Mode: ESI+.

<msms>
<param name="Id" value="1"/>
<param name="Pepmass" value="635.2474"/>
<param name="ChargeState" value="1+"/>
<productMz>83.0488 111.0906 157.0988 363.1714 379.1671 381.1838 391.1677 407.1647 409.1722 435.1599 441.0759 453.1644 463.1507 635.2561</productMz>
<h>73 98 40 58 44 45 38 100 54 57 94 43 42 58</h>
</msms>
Unknown. Observed at 1085 s.

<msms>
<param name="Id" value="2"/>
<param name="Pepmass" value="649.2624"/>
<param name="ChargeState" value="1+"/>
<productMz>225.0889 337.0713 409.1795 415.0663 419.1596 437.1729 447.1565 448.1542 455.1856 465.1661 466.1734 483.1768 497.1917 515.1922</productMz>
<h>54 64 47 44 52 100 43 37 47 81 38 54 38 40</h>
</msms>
Ion formula probably C36H41O11+. (p = 0.57). Observed at 1102 s.
Assigned peaks: 337.0713 C19H13O6+ | 409.1795 C28H25O3+ | 415.0663 C20H15O10+ | 437.1729 C29H25O4+ | 466.1734 C30H26O5+• | 483.1768 C30H27O6+ (loss of C6H14O5) | 497.1917 C31H29O6+ (loss of C5H12O5) | 515.1922 C27H31O10+ (loss of C9H10O)

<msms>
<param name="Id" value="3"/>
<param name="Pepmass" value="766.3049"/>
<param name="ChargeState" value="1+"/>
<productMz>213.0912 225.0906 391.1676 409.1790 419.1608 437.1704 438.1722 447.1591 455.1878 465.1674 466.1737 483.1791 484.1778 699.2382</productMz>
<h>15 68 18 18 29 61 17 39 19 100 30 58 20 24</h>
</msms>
Ion formula probably C40H48NO14+. (p = 0.67). Observed at 1098 s.
Assigned peaks: 213.0912 C14H13O2+ | 391.1676 C28H23O2+ | 409.1790 C28H25O3+ | 419.1608 C29H23O3+ | 437.1704 C29H25O4+ | 455.1878 C22H31O10+ | 465.1674 C30H25O5+ | 483.1791 C30H27O6+ | 484.1778 C22H30NO11+ | 699.2382 C39H39O12+ (loss of CH9NO2)

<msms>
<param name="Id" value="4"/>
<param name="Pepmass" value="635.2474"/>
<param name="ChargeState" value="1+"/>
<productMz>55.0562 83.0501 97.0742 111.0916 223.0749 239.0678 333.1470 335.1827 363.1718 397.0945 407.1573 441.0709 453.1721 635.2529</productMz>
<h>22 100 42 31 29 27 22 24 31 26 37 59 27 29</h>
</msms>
By mass alone: 111.0916 C6H11N2+. Observed at 1086 s.

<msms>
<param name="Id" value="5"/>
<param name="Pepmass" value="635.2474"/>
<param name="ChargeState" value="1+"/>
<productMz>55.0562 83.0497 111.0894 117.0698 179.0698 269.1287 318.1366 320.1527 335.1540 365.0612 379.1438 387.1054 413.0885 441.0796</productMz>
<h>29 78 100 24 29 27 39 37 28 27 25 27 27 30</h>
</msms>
By mass alone: 117.0698 C9H9+, 83.0497 C5H7O+. Observed at 1086 s.

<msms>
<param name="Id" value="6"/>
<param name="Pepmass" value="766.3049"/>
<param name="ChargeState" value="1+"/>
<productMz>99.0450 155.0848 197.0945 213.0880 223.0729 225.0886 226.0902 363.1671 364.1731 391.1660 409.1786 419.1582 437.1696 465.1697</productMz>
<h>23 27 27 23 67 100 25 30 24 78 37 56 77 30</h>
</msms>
The ion is C40H48NO14+. A better scan would help confirm this. (p = 0.95). Observed at 1098 s.
Assigned peaks: 155.0848 C12H11+ | 197.0945 C14H13O+ | 223.0729 C15H11O2+ | 363.1671 C19H25NO6+• | 364.1731 C19H26NO6+ | 391.1660 C28H23O2+ | 409.1786 C28H25O3+ | 437.1696 C29H25O4+

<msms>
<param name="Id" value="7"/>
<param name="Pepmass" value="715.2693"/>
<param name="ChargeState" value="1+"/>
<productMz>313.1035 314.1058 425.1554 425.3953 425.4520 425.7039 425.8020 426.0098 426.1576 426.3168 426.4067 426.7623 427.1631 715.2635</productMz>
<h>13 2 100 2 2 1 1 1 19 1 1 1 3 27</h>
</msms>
Ion formula probably C38H44NaO12+. (p = 0.53). Observed at 1074 s.

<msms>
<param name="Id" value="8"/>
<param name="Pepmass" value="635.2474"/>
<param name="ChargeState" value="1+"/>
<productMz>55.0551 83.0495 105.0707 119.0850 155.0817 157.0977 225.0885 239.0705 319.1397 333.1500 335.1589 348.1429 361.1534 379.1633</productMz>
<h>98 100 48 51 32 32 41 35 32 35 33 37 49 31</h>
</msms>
By mass alone: 119.0850 C9H11+, 83.0495 C5H7O+, 55.0551 C4H7+. Observed at 1080 s.

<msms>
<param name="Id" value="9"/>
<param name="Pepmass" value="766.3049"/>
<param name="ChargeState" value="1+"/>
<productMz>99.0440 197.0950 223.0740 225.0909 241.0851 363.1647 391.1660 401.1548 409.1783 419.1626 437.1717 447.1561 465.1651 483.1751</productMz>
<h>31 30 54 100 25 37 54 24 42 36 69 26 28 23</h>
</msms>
The ion is C40H48NO14+. A better scan would help confirm this. (p = 0.94). Observed at 1101 s.
Assigned peaks: 99.0440 C5H7O2+ | 197.0950 C14H13O+ | 223.0740 C15H11O2+ | 241.0851 C15H13O3+ | 363.1647 C16H27O9+ | 391.1660 C28H23O2+ | 409.1783 C28H25O3+ | 419.1626 C29H23O3+ | 437.1717 C29H25O4+ | 465.1651 C30H25O5+ | 483.1751 C30H27O6+

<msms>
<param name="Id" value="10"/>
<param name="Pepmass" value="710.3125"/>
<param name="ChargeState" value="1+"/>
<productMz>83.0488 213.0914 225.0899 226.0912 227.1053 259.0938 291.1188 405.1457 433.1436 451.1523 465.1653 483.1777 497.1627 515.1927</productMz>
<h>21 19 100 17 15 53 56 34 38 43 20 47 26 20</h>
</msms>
The ion is C38H48NO12+. A better scan would help confirm this. Observed at 1081 s.

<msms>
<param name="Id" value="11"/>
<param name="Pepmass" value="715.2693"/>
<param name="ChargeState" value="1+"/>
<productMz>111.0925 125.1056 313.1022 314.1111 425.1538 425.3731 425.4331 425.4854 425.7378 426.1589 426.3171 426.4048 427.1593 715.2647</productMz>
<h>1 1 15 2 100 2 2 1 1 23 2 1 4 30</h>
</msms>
Ion formula probably C38H44NaO12+. (p = 0.53). Observed at 1073 s.
Assigned peaks: 313.1022 C16H18NaO5+ | 425.1538 C22H26NaO7+ | 715.2647 precursor

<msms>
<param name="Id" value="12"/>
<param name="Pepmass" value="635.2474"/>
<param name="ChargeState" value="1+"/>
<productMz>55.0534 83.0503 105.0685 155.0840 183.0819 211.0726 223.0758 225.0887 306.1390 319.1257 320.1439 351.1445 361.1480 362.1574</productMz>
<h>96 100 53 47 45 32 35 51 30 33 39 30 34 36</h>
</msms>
By mass alone: 55.0534 C4H7+. Observed at 1083 s.

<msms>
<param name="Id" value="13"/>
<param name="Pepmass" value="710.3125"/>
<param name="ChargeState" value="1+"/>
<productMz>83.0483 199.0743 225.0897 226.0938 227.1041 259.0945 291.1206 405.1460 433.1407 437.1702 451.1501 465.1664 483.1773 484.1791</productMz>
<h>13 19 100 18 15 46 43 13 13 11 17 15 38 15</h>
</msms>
Likely formula C38H44O12 ([M+NH4]+, ion C38H48NO12+). A better scan would help confirm this. (p = 0.89). Observed at 1072 s.
Assigned peaks: 83.0483 C5H7O+ | 199.0743 C13H11O2+ | 227.1041 C15H15O2+ | 259.0945 C15H15O4+ | 291.1206 C16H19O5+

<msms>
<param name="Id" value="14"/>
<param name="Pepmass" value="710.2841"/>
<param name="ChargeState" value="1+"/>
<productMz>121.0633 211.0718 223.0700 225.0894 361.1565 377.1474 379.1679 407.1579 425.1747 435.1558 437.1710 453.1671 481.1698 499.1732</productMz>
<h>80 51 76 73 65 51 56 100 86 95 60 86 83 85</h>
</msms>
No confident match or formula. Observed at 1096 s.

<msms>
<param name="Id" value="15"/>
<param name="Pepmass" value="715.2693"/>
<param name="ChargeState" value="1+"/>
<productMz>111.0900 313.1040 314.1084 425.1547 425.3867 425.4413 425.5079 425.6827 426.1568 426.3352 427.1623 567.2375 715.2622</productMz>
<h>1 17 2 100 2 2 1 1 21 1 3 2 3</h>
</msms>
Ion formula probably C38H44NaO12+. (p = 0.53). Observed at 1075 s.

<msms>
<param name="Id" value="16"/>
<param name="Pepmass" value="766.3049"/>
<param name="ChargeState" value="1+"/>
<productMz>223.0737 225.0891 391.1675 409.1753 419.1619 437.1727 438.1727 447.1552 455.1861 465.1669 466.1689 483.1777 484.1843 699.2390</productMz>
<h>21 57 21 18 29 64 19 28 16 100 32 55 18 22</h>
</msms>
Ion formula probably C40H48NO14+. (p = 0.67). Observed at 1103 s.
Assigned peaks: 223.0737 C15H11O2+ | 391.1675 C28H23O2+ | 409.1753 C28H25O3+ | 419.1619 C29H23O3+ | 437.1727 C29H25O4+ | 438.1727 C21H28NO9+ | 465.1669 C30H25O5+ | 483.1777 C30H27O6+ | 484.1843 C30H28O6+• | 699.2390 C39H39O12+ (loss of CH9NO2)

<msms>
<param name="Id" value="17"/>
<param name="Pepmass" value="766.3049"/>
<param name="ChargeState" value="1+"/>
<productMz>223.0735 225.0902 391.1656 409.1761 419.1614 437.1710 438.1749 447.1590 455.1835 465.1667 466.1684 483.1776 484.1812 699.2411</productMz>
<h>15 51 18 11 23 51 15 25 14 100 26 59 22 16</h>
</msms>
Ion formula probably C40H48NO14+. (p = 0.67). Observed at 1101 s.
Assigned peaks: 223.0735 C15H11O2+ | 391.1656 C28H23O2+ | 409.1761 C28H25O3+ | 419.1614 C29H23O3+ | 437.1710 C29H25O4+ | 455.1835 C29H27O5+ | 465.1667 C30H25O5+ | 483.1776 C30H27O6+ | 699.2411 C39H39O12+ (loss of CH9NO2)

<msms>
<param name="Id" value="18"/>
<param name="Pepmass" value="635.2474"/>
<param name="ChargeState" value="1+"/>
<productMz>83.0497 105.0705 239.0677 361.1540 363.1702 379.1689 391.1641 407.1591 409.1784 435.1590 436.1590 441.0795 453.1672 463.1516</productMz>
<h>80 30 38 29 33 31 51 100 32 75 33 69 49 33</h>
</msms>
By mass alone: 105.0705 C8H9+, 83.0497 C5H7O+. Observed at 1082 s.

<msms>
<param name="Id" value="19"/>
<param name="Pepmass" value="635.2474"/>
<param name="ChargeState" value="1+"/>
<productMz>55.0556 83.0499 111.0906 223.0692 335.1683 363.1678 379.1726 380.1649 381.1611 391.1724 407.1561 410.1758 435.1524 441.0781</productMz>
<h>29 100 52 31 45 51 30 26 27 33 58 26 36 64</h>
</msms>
By mass alone: 83.0499 C5H7O+. Observed at 1083 s.

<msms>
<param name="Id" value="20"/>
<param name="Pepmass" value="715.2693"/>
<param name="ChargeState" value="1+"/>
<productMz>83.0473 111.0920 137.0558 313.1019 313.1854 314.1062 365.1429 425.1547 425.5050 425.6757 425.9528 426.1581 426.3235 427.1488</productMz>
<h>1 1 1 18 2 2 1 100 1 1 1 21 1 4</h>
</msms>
Ion formula probably C38H44NaO12+. (p = 0.53). Observed at 1073 s.

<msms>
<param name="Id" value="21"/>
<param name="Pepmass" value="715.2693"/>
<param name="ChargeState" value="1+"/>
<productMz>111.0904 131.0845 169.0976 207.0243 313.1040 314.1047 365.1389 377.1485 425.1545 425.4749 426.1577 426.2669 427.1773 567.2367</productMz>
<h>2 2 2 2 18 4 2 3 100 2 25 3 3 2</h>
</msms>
Ion formula probably C38H44NaO12+. (p = 0.53). Observed at 1078 s.

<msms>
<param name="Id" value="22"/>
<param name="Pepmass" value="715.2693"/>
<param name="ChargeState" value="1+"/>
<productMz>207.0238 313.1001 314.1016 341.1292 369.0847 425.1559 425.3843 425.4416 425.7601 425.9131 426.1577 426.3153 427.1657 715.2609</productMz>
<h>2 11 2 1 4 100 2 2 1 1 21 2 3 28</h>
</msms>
Ion formula probably C38H44NaO12+. (p = 0.53). Observed at 1077 s.
Assigned peaks: 313.1001 C25H13+ | 715.2609 precursor

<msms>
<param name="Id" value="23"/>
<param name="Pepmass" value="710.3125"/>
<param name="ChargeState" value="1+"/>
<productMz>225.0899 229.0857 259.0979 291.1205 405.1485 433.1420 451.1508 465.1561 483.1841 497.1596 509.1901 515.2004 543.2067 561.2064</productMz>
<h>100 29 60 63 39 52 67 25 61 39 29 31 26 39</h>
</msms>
The ion is C38H48NO12+. Class: Prenol lipids. A better scan would help confirm this. (p = 0.94). Observed at 1084 s.
Assigned peaks: 229.0857 C14H13O3+ | 259.0979 C18H13NO+• | 291.1205 C16H19O5+ | 483.1841 C23H31O11+ | 497.1596 C23H29O12+ | 509.1901 C24H31NO11+• | 515.2004 C31H31O7+ (loss of C7H17NO5) | 543.2067 C28H33NO10+• | 561.2064 C32H33O9+ (loss of C6H15NO3)

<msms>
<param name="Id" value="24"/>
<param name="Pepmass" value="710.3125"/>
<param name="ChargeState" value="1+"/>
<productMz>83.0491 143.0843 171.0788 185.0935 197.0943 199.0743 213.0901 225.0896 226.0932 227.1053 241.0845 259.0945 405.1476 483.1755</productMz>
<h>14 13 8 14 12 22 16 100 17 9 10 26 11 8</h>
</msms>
[M+NH4]+ of C38H44O12; a weak lead is CC=C(C)C(=O)OCC1(O)C2CC2C2(C)C1CC1=C(COC(C)=O)C(=O)OC13C1C(=C(C)C(=O)OC)C(=O)C(O)C4(C)C1=C(C(O)C32)C1CC14 or something close to it. Class: Prenol lipids. (p = 0.50). Observed at 1072 s.
Assigned peaks: 83.0491 C5H7O+ | 143.0843 C11H11+ | 171.0788 C12H11O+ | 197.0943 C14H13O+ | 199.0743 C13H11O2+ | 213.0901 C14H13O2+ | 227.1053 C15H15O2+ | 241.0845 C15H13O3+ | 259.0945 C15H15O4+

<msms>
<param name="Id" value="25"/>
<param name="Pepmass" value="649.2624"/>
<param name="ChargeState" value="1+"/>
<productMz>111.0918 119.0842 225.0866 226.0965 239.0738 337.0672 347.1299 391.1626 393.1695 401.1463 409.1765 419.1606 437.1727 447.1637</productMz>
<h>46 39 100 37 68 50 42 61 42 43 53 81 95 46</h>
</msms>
By mass alone: 111.0918 C6H11N2+. Observed at 1102 s.

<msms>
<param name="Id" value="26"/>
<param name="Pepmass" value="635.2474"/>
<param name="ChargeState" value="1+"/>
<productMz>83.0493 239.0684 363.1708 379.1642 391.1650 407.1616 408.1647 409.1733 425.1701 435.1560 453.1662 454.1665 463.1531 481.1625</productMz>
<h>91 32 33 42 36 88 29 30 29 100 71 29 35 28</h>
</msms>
Not annotated. Observed at 1080 s.

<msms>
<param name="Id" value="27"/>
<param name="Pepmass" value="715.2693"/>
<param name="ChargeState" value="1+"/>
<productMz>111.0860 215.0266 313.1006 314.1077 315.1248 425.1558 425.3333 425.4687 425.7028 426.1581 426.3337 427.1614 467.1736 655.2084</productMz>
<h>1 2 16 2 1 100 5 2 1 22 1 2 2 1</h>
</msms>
Ion formula probably C38H44NaO12+. (p = 0.53). Observed at 1075 s.

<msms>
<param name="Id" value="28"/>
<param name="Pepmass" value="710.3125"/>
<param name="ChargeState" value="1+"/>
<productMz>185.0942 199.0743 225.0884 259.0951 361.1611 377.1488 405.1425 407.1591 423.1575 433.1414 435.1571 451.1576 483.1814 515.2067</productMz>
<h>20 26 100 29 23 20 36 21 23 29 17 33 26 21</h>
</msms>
The ion is C38H48NO12+. Class: Prenol lipids. A better scan would help confirm this. (p = 0.93). Observed at 1085 s.
Assigned peaks: 185.0942 C13H13O+ | 199.0743 C13H11O2+ | 259.0951 C15H15O4+ | 361.1611 C20H25O6+ | 377.1488 C27H21O2+ | 405.1425 C20H23NO8+• | 451.1576 C22H27O10+ | 483.1814 C23H31O11+

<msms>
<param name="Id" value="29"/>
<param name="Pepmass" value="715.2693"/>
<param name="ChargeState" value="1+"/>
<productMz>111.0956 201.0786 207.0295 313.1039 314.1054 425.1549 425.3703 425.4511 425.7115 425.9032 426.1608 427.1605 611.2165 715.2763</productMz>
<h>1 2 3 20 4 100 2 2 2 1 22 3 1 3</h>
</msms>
Ion formula probably C38H44NaO12+. (p = 0.53). Observed at 1077 s.

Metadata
Source: Sarcandra hainanensis
MS platform: 6520B Q-TOF LC/MS
Study design: UPLC-MS/MS profiling of a Sarcandra hainanensis plant extract to discover lindenane sesquiterpenoids. Runs differ only by the precursor m/z range acquired; there is no comparison between experimental groups.
Sample: material: plant extract
Study: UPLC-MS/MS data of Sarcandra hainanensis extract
